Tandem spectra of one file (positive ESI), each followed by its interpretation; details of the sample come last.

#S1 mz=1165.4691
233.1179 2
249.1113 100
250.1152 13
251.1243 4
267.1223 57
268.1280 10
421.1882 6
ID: Likely Lyoniresinol 9'-glucoside, COc1cc(C2c3c(cc(OC)c(O)c3OC)CC(CO)C2COC2OC(CO)C(O)C(O)C2O)cc(OC)c1O or a close isomer (C28H38O13, [2M+H]+). Another ion of the same compound would help confirm this. Confidence 0.84. Retention 153 s.
Peaks:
249.1113 C14H17O4+
267.1223 C14H19O5+

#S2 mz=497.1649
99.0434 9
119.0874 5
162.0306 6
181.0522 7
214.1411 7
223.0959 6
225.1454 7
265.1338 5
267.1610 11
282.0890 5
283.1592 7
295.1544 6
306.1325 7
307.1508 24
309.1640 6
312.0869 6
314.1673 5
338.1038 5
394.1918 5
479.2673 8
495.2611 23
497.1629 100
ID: Tentative composition C23H29O12+. A better scan would help confirm this. Retention 178 s.

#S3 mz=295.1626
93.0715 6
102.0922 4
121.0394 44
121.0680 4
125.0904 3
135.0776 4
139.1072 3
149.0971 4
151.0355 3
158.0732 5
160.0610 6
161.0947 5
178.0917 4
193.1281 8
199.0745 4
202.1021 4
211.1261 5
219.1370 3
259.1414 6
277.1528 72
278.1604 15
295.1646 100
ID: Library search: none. Candidate ion formulas, none certain: C13H24N2NaO4+ (47% of fragment height). Losses from the precursor: H2O to 277.1528. Retention 192 s.
